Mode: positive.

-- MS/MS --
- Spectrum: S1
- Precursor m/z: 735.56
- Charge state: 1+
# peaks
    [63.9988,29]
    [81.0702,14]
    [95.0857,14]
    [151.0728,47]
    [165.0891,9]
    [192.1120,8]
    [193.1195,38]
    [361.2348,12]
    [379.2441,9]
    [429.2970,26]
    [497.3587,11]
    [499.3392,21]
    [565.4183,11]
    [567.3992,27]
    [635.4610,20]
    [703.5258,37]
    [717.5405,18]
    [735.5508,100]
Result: Low-mass fragments fit 95.0857 C7H11+, 81.0702 C6H9+. Formula: undetermined. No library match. Observed at 8.6 min.

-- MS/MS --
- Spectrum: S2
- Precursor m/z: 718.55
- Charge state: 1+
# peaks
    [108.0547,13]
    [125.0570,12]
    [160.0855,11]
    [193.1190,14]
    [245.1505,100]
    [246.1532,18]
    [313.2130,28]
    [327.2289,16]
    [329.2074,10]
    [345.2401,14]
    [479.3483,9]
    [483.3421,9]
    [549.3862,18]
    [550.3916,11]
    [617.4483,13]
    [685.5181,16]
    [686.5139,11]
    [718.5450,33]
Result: Formula: undetermined. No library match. Observed at 8.7 min.

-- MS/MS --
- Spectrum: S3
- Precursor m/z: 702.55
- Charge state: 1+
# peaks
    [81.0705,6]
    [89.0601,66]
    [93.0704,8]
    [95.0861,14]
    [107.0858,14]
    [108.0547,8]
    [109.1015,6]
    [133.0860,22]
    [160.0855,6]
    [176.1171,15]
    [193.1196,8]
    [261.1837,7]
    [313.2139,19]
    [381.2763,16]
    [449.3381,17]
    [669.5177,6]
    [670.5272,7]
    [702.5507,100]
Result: Low-mass fragments fit 133.0860 C6H13O3+, 109.1015 C8H13+, 107.0858 C8H11+, 95.0861 C7H11+, 93.0704 C7H9+, 89.0601 C4H9O2+, 81.0705 C6H9+. Often a marker: 133.0860 (polyethylene glycol unit), 89.0601 (polyethylene glycol unit); isomers are possible. Formula: undetermined. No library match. Observed at 8.6 min.

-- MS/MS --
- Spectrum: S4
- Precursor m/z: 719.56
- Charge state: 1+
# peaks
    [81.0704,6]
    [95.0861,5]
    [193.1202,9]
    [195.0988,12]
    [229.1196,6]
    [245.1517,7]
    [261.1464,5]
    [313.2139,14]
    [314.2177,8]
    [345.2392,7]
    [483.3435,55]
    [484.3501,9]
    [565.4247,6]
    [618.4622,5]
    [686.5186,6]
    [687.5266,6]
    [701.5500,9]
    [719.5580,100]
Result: Low-mass fragments fit 95.0861 C7H11+, 81.0704 C6H9+. Formula: undetermined. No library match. Observed at 8.6 min.

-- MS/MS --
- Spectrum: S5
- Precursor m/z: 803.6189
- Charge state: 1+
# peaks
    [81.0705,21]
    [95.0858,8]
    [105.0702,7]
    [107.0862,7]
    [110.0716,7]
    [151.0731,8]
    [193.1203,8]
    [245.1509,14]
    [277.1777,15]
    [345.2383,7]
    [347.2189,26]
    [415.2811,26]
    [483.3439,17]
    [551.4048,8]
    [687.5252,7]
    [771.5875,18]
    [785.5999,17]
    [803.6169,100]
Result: Low-mass fragments fit 110.0716 C5H8N3+, 107.0862 C8H11+, 105.0702 C8H9+, 95.0858 C7H11+, 81.0705 C6H9+. Often a marker: 110.0716 (histidine immonium); isomers are possible. Formula: undetermined. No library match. Observed at 8.6 min.

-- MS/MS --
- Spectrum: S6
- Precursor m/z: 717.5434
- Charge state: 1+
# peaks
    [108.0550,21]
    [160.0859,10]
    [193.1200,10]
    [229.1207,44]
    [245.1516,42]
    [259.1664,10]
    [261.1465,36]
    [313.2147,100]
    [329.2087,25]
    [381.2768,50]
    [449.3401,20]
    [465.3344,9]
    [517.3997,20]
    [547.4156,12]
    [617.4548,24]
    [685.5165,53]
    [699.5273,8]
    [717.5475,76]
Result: Formula: undetermined. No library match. Observed at 8.6 min.

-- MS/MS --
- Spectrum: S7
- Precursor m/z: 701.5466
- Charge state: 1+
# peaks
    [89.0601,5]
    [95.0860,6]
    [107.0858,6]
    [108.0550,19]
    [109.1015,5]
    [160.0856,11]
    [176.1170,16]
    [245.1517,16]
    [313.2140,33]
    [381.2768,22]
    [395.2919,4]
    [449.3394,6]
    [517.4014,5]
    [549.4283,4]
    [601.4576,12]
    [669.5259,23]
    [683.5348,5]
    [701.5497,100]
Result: Low-mass fragments fit 109.1015 C8H13+, 107.0858 C8H11+, 95.0860 C7H11+, 89.0601 C4H9O2+. Often a marker: 89.0601 (polyethylene glycol unit); isomers are possible. Formula: undetermined. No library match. Observed at 8.7 min.

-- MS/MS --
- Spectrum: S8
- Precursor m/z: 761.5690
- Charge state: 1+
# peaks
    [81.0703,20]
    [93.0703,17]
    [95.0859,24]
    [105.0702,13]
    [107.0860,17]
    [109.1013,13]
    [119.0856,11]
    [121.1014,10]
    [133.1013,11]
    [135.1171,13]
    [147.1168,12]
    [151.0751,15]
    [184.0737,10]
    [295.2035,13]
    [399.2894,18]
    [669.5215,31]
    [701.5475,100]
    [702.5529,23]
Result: Low-mass fragments fit 147.1168 C11H15+, 135.1171 C10H15+, 133.1013 C10H13+, 119.0856 C9H11+, 109.1013 C8H13+, 107.0860 C8H11+, 105.0702 C8H9+, 95.0859 C7H11+, 93.0703 C7H9+, 81.0703 C6H9+. Formula: undetermined. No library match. Observed at 8.7 min.

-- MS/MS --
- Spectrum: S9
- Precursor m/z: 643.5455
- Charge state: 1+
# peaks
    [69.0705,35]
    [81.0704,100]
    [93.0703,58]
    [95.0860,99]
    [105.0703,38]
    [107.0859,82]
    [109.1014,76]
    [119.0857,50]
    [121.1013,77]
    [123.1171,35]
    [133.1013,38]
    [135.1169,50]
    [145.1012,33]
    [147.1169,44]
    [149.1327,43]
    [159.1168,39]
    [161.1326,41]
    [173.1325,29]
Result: Low-mass fragments fit 173.1325 C13H17+, 161.1326 C12H17+, 159.1168 C12H15+, 149.1327 C11H17+, 147.1169 C11H15+, 145.1012 C11H13+, 135.1169 C10H15+, 133.1013 C10H13+, 123.1171 C9H15+, 119.0857 C9H11+, 109.1014 C8H13+, 107.0859 C8H11+, 105.0703 C8H9+, 95.0860 C7H11+, 93.0703 C7H9+, 81.0704 C6H9+, 69.0705 C5H9+. Formula: undetermined. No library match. Observed at 8.7 min.

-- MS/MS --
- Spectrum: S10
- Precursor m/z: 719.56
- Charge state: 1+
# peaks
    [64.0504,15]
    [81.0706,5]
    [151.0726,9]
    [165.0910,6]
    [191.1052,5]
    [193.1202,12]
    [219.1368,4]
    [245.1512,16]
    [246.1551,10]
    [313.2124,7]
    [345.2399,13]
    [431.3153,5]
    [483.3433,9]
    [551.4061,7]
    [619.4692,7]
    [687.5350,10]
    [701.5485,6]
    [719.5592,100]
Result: Formula: undetermined. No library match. Observed at 8.7 min.

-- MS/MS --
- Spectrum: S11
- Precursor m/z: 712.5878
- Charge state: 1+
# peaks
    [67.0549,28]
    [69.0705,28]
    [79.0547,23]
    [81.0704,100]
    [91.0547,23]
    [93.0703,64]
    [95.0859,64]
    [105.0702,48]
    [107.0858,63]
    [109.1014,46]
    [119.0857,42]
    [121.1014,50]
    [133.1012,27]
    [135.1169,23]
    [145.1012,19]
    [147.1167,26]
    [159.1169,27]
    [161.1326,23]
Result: Low-mass fragments fit 161.1326 C12H17+, 159.1169 C12H15+, 147.1167 C11H15+, 145.1012 C11H13+, 135.1169 C10H15+, 133.1012 C10H13+, 119.0857 C9H11+, 109.1014 C8H13+, 107.0858 C8H11+, 105.0702 C8H9+, 95.0859 C7H11+, 93.0703 C7H9+, 91.0547 C7H7+, 81.0704 C6H9+, 79.0547 C6H7+, 69.0705 C5H9+, 67.0549 C5H7+. Often a marker: 91.0547 (benzyl or tropylium); isomers are possible. Formula: undetermined. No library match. Observed at 8.6 min.

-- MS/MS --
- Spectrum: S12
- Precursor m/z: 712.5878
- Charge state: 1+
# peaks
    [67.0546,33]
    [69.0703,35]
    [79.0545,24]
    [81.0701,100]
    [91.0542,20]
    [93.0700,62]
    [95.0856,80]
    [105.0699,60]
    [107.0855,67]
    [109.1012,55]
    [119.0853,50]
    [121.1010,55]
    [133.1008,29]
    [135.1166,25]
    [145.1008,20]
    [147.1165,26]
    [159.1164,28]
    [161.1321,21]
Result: Low-mass fragments fit 161.1321 C12H17+, 147.1165 C11H15+, 145.1008 C11H13+, 135.1166 C10H15+, 133.1008 C10H13+, 119.0853 C9H11+, 109.1012 C8H13+, 107.0855 C8H11+, 105.0699 C8H9+, 95.0856 C7H11+, 93.0700 C7H9+, 91.0542 C7H7+, 81.0701 C6H9+, 79.0545 C6H7+, 69.0703 C5H9+, 67.0546 C5H7+. Often a marker: 91.0542 (benzyl or tropylium); isomers are possible. Formula: undetermined. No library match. Observed at 8.7 min.

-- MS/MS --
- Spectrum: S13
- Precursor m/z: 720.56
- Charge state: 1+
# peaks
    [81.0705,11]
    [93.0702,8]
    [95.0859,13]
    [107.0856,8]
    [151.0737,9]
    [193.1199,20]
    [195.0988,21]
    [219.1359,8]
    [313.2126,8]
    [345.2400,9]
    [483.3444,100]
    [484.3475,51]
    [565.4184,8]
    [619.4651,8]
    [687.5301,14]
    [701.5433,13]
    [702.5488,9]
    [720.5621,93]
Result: Low-mass fragments fit 107.0856 C8H11+, 95.0859 C7H11+, 93.0702 C7H9+, 81.0705 C6H9+. Formula: undetermined. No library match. Observed at 8.7 min.

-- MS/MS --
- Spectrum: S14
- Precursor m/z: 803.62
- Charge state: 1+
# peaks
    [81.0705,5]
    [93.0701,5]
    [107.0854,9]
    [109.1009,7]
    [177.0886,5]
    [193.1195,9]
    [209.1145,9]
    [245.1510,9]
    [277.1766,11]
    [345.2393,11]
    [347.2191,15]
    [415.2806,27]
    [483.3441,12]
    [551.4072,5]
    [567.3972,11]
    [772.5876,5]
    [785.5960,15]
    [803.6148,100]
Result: Low-mass fragments fit 109.1009 C8H13+, 107.0854 C8H11+, 93.0701 C7H9+, 81.0705 C6H9+. Formula: undetermined. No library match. Observed at 8.7 min.

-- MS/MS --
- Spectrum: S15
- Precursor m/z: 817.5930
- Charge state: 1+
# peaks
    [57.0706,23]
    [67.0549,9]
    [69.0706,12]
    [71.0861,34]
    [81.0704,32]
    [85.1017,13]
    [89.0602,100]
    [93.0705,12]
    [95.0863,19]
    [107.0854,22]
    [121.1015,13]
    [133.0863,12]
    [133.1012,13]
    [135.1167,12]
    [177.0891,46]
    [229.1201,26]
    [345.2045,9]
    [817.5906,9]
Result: Low-mass fragments fit 135.1167 C10H15+, 133.1012 C10H13+, 133.0863 C6H13O3+, 107.0854 C8H11+, 93.0705 C7H9+, 89.0602 C4H9O2+, 85.1017 C6H13+, 81.0704 C6H9+, 71.0861 C5H11+. Often a marker: 89.0602 (polyethylene glycol unit); isomers are possible. Formula: undetermined. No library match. Observed at 8.6 min.

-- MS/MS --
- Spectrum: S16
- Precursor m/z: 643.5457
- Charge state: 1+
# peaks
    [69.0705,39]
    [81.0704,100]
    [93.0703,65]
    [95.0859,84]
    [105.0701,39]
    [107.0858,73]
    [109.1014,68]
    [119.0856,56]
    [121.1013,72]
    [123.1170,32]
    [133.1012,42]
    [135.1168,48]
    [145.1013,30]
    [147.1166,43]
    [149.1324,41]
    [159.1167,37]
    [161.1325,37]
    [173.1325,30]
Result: Low-mass fragments fit 173.1325 C13H17+, 161.1325 C12H17+, 159.1167 C12H15+, 149.1324 C11H17+, 147.1166 C11H15+, 145.1013 C11H13+, 135.1168 C10H15+, 133.1012 C10H13+, 123.1170 C9H15+, 119.0856 C9H11+, 109.1014 C8H13+, 107.0858 C8H11+, 105.0701 C8H9+, 95.0859 C7H11+, 93.0703 C7H9+, 81.0704 C6H9+, 69.0705 C5H9+. Formula: undetermined. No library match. Observed at 8.6 min.

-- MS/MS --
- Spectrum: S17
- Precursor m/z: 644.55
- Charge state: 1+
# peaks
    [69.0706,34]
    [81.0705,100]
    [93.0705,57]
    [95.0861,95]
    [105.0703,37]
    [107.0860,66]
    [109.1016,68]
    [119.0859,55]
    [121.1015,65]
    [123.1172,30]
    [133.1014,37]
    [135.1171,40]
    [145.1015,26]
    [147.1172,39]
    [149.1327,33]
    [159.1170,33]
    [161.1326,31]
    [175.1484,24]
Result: Low-mass fragments fit 161.1326 C12H17+, 159.1170 C12H15+, 149.1327 C11H17+, 147.1172 C11H15+, 145.1015 C11H13+, 135.1171 C10H15+, 133.1014 C10H13+, 123.1172 C9H15+, 119.0859 C9H11+, 109.1016 C8H13+, 107.0860 C8H11+, 105.0703 C8H9+, 95.0861 C7H11+, 93.0705 C7H9+, 81.0705 C6H9+. Formula: undetermined. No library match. Observed at 8.7 min.

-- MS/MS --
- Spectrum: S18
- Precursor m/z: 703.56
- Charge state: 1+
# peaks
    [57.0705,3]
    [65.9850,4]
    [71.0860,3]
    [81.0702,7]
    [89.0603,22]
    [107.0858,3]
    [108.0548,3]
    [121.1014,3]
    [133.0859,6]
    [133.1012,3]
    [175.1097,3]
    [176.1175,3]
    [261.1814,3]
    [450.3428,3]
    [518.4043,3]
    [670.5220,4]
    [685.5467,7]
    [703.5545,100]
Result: Low-mass fragments fit 133.1012 C10H13+, 133.0859 C6H13O3+, 107.0858 C8H11+, 89.0603 C4H9O2+, 81.0702 C6H9+, 71.0860 C5H11+, 57.0705 C4H9+. Often a marker: 133.0859 (polyethylene glycol unit), 89.0603 (polyethylene glycol unit); isomers are possible. Formula: undetermined. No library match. Observed at 8.7 min.

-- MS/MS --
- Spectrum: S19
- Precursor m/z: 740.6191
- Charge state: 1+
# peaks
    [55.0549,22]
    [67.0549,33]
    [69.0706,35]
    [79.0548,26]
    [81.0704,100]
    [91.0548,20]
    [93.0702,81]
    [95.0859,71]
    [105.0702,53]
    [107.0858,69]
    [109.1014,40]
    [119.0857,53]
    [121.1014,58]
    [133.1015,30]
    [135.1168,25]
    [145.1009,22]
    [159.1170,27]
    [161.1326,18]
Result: Low-mass fragments fit 161.1326 C12H17+, 159.1170 C12H15+, 145.1009 C11H13+, 135.1168 C10H15+, 133.1015 C10H13+, 119.0857 C9H11+, 109.1014 C8H13+, 107.0858 C8H11+, 105.0702 C8H9+, 95.0859 C7H11+, 93.0702 C7H9+, 91.0548 C7H7+, 81.0704 C6H9+, 79.0548 C6H7+. Often a marker: 91.0548 (benzyl or tropylium); isomers are possible. Formula: undetermined. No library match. Observed at 8.6 min.

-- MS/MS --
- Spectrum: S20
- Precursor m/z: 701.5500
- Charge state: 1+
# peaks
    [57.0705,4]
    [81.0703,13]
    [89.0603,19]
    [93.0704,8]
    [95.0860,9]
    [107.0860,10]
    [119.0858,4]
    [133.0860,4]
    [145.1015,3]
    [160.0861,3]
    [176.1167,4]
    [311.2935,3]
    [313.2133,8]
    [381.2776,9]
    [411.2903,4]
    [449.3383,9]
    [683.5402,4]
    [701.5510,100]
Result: Low-mass fragments fit 145.1015 C11H13+, 133.0860 C6H13O3+, 119.0858 C9H11+, 107.0860 C8H11+, 95.0860 C7H11+, 93.0704 C7H9+, 89.0603 C4H9O2+, 81.0703 C6H9+. Often a marker: 133.0860 (polyethylene glycol unit), 89.0603 (polyethylene glycol unit); isomers are possible. Formula: undetermined. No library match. Observed at 8.6 min.

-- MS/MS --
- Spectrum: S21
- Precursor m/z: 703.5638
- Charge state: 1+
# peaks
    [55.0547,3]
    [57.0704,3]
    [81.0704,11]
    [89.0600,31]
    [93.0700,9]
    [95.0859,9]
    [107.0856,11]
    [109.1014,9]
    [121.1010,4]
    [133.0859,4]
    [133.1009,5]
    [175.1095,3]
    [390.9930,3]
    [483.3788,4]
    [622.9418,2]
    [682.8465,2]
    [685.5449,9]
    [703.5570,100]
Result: Low-mass fragments fit 133.1009 C10H13+, 133.0859 C6H13O3+, 109.1014 C8H13+, 107.0856 C8H11+, 95.0859 C7H11+, 93.0700 C7H9+, 89.0600 C4H9O2+, 81.0704 C6H9+, 57.0704 C4H9+, 55.0547 C4H7+. Often a marker: 89.0600 (polyethylene glycol unit); isomers are possible. Formula: undetermined. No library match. Observed at 8.6 min.

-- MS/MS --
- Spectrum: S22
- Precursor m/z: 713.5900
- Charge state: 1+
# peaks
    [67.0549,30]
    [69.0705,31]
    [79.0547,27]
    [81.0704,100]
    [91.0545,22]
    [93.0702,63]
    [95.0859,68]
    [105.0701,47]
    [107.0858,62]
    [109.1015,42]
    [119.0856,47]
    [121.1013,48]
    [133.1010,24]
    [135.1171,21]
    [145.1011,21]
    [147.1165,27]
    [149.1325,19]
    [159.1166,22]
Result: Low-mass fragments fit 159.1166 C12H15+, 149.1325 C11H17+, 147.1165 C11H15+, 145.1011 C11H13+, 135.1171 C10H15+, 133.1010 C10H13+, 119.0856 C9H11+, 109.1015 C8H13+, 107.0858 C8H11+, 105.0701 C8H9+, 95.0859 C7H11+, 93.0702 C7H9+, 91.0545 C7H7+, 81.0704 C6H9+, 79.0547 C6H7+, 69.0705 C5H9+, 67.0549 C5H7+. Often a marker: 91.0545 (benzyl or tropylium); isomers are possible. Formula: undetermined. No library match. Observed at 8.6 min.

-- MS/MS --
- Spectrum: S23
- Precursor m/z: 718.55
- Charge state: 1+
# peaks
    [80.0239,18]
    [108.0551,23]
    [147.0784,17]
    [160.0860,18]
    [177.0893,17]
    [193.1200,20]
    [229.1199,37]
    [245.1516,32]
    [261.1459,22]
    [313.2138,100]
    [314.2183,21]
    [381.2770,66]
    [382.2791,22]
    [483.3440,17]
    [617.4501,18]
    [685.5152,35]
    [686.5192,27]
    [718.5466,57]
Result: Low-mass fragments fit 80.0239 C3H2N3+. Formula: undetermined. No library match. Observed at 8.6 min.

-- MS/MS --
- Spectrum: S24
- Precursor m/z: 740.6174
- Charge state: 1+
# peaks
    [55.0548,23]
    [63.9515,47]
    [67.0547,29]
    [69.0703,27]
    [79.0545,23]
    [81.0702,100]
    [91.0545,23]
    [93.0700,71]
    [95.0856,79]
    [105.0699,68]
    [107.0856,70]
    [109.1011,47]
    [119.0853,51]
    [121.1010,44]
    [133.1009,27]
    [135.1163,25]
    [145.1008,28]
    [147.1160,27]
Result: Low-mass fragments fit 145.1008 C11H13+, 133.1009 C10H13+, 119.0853 C9H11+, 109.1011 C8H13+, 107.0856 C8H11+, 105.0699 C8H9+, 95.0856 C7H11+, 93.0700 C7H9+, 91.0545 C7H7+, 81.0702 C6H9+, 79.0545 C6H7+, 69.0703 C5H9+, 67.0547 C5H7+, 55.0548 C4H7+. Often a marker: 91.0545 (benzyl or tropylium); isomers are possible. Formula: undetermined. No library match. Observed at 8.7 min.

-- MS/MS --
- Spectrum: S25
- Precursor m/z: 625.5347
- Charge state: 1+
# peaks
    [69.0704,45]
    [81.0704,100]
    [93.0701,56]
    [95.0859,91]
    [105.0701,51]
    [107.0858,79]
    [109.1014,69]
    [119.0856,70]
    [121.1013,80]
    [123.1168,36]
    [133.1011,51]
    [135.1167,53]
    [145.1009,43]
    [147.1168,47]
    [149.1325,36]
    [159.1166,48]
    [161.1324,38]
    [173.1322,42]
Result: Low-mass fragments fit 173.1322 C13H17+, 161.1324 C12H17+, 159.1166 C12H15+, 149.1325 C11H17+, 147.1168 C11H15+, 145.1009 C11H13+, 135.1167 C10H15+, 133.1011 C10H13+, 123.1168 C9H15+, 119.0856 C9H11+, 109.1014 C8H13+, 107.0858 C8H11+, 105.0701 C8H9+, 95.0859 C7H11+, 93.0701 C7H9+, 81.0704 C6H9+, 69.0704 C5H9+. Formula: undetermined. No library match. Observed at 8.7 min.

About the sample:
Species: Euphorbiaceae
Acquired on: Q-Exactive Plus
Preparation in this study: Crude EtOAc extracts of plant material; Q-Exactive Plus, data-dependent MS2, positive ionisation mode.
Material: plant crude extract
Method: Q-Exactive Plus, ddMS2, positive mode
Setting: New Caledonia
Extract: ethyl acetate
Dataset: New Caledonian Euphorbiaceae part1
